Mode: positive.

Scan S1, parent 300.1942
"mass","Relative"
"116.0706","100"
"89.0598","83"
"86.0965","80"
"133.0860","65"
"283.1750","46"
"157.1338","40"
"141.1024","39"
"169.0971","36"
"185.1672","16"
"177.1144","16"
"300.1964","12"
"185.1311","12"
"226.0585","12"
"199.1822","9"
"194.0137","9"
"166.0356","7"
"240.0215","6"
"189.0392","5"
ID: Likely formula C14H25N3O4 ([M+H]+, ion C14H26N3O4+). Estimated probability 0.76. Retention 1.6 min.
Possible structures for C14H25N3O4 [M+H]+ (probability): Leu-Ala-Pro, CC(C)CC(N)C(=O)NC(C)C(=O)N1CCCC1C(=O)O (0.08); Ala-Ile-Pro, CCC(C)C(NC(=O)C(C)N)C(=O)N1CCCC1C(=O)O (0.05); Ile-Ala-Pro, CCC(C)C(N)C(=O)NC(C)C(=O)N1CCCC1C(=O)O (0.04); none of these (0.83)
Fragment ions: 169.0971 C8H13N2O2+; 157.1338 C8H17N2O+; 141.1024 C7H13N2O+; 116.0706 C5H10NO2+; 86.0965 C5H12N+

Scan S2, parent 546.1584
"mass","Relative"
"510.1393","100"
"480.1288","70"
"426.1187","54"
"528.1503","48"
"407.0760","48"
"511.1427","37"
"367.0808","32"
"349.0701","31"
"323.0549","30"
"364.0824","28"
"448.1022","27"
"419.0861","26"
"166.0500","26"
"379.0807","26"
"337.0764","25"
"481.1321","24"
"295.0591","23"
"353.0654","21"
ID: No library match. No formula scored well. Losses from the precursor: 2 H2O to 510.1393. Retention 2.2 min.

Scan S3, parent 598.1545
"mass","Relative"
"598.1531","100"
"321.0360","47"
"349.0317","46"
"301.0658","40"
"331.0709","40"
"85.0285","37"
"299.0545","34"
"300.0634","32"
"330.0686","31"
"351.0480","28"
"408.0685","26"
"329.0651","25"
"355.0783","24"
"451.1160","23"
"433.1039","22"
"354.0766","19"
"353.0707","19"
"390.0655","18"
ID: Likely formula C27H29NO13 ([M+Na]+, ion C27H29NNaO13+). Estimated probability 0.88. Retention 2.3 min.
Fragment ions: 598.1531 C27H29NNaO13+ (precursor); 408.0685 C19H15NNaO8+; 355.0783 C17H16NaO7+; 351.0480 C17H12NaO7+; 349.0317 C17H10NaO7+; 329.0651 C17H13O7+; 321.0360 C16H10NaO6+; 300.0634 C17H11NNaO3+; 299.0545 C16H11O6+; 85.0285 C4H5O2+

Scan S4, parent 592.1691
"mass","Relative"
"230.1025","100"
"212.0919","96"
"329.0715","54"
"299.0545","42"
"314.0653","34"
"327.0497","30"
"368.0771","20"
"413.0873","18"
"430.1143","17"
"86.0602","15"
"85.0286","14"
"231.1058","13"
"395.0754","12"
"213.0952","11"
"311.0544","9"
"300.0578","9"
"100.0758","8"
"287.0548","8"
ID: Likely formula C27H29NO14 ([M+H]+, ion C27H30NO14+). Estimated probability 0.85. Retention 2.3 min.
Fragment ions: 430.1143 C21H20NO9+; 413.0873 C21H17O9+; 395.0754 C21H15O8+; 368.0771 C19H14NO7+; 329.0715 C10H17O12+; 327.0497 C17H11O7+; 314.0653 C16H12NO6+; 311.0544 C17H11O6+; 299.0545 C16H11O6+; 287.0548 C15H11O6+; 230.1025 C10H16NO5+; 212.0919 C10H14NO4+; 100.0758 C5H10NO+; 86.0602 C4H8NO+; 85.0286 C4H5O2+

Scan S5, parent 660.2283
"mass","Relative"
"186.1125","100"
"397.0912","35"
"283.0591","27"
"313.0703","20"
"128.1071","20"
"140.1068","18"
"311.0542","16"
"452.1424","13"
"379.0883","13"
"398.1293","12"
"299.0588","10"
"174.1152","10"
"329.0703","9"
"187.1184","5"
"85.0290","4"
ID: Likely formula C32H37NO14 ([M+H]+, ion C32H38NO14+). Estimated probability 0.73. Retention 3.6 min.
Fragment ions: 452.1424 C17H26NO13+; 398.1293 C14H24NO12+; 397.0912 C21H17O8+; 379.0883 C14H19O12+; 329.0703 C10H17O12+; 313.0703 C17H13O6+; 311.0542 C17H11O6+; 283.0591 C16H11O5+; 186.1125 C9H16NO3+; 140.1068 C8H14NO+; 128.1071 C7H14NO+; 85.0290 C4H5O2+

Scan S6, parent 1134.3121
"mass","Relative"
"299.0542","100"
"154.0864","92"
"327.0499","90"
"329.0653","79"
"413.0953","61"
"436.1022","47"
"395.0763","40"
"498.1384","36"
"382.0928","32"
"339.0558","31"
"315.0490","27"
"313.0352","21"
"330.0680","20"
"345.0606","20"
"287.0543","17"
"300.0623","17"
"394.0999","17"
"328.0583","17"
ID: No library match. No formula scored well. Small ions: 154.0864 C8H12NO2+. Retention 4.1 min.

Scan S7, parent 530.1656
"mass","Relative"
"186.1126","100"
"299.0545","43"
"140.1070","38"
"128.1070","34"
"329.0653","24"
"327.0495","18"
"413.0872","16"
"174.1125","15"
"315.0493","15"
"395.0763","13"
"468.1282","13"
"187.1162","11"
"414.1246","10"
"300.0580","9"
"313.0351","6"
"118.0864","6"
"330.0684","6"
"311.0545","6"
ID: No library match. No formula scored well. Small ions: 140.1070 C8H14NO+, 128.1070 C7H14NO+, 118.0864 C5H12NO2+. Retention 3.4 min.

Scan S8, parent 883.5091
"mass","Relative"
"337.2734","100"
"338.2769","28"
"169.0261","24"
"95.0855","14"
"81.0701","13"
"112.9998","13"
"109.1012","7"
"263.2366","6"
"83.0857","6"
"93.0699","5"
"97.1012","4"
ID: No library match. No formula scored well. Small ions: 109.1012 C8H13+, 95.0855 C7H11+, 83.0857 C6H11+, 81.0701 C6H9+. Retention 5.2 min.

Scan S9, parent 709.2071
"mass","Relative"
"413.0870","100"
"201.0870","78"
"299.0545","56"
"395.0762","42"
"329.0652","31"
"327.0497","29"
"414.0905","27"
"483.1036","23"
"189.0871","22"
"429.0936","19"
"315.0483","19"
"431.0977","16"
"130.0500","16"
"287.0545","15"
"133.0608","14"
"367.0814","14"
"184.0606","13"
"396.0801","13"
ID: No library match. No formula scored well. Small ions: 130.0500 C5H8NO3+. Retention 2.4 min.

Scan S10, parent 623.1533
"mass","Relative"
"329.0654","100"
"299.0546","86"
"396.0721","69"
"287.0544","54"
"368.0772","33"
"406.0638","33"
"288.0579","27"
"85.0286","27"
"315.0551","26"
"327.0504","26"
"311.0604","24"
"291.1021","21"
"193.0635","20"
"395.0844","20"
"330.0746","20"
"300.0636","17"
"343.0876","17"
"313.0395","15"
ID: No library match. No formula scored well. Small ions: 85.0286 C4H5O2+. Retention 3.2 min.

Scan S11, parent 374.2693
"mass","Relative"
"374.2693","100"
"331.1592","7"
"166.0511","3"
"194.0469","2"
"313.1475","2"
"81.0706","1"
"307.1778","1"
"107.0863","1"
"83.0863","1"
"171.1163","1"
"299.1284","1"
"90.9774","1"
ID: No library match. No formula scored well. Small ions: 171.1163 C13H15+, 107.0863 C8H11+, 83.0863 C6H11+, 81.0706 C6H9+. Retention 4.4 min.

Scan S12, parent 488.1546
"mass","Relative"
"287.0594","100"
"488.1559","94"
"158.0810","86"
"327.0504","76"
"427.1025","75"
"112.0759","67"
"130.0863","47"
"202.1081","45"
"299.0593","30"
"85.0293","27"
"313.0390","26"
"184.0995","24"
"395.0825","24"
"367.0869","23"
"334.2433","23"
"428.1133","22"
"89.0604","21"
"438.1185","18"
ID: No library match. No formula scored well. Small ions: 130.0863 C6H12NO2+, 112.0759 C6H10NO+, 89.0604 C4H9O2+. Possible markers: 89.0604 (polyethylene glycol unit). Retention 3.1 min.

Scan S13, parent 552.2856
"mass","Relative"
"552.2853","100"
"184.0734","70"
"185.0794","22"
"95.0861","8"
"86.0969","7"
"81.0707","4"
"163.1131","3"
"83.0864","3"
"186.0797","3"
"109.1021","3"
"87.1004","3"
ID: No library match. No formula scored well. Small ions: 95.0861 C7H11+, 86.0969 C5H12N+, 81.0707 C6H9+. Retention 4.1 min.

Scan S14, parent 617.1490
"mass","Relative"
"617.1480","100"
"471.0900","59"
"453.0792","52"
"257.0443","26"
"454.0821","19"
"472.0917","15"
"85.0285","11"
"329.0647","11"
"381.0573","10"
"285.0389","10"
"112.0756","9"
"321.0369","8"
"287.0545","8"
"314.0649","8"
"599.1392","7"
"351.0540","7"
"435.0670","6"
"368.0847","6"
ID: Likely 2''-O-rhamnosylisoorietin, CC1OC(OC2C(c3c(O)cc4oc(-c5ccc(O)c(O)c5)cc(=O)c4c3O)OC(CO)C(O)C2O)C(O)C(O)C1O or a close isomer (C27H30O15, [M+Na]+). Estimated probability 0.87. Retention 2.3 min.
Fragment ions: 617.1480 C27H30NaO15+ (precursor); 599.1392 C27H28NaO14+; 471.0900 C21H20NaO11+; 453.0792 C21H18NaO10+; 435.0670 C21H16NaO9+; 381.0573 C18H14NaO8+; 351.0540 C10H16NaO12+; 321.0369 C16H10NaO6+; 314.0649 C13H14O9+•; 287.0545 C15H11O6+; 285.0389 C15H9O6+; 257.0443 C14H9O5+; 85.0285 C4H5O2+

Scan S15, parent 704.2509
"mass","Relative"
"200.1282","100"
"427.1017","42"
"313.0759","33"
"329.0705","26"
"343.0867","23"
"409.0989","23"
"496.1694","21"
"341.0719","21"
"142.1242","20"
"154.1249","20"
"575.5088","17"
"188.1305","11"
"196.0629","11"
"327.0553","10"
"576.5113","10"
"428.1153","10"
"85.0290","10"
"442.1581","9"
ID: Best ion formula, uncertain: C34H42NO15+. Estimated probability 0.71. Retention 3.9 min.
Fragment ions: 428.1153 C15H24O14+•; 427.1017 C22H19O9+; 409.0989 C15H21O13+; 343.0867 C11H19O12+; 341.0719 C11H17O12+; 329.0705 C10H17O12+; 327.0553 C10H15O12+; 313.0759 C10H17O11+; 200.1282 C10H18NO3+; 85.0290 C4H5O2+

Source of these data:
Source: Zea mays
Instrument: Q-Exactive
Preparation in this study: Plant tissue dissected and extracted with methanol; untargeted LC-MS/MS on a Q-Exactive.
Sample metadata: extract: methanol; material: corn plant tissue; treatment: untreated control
Title: Corn-Bacillus Interaction V
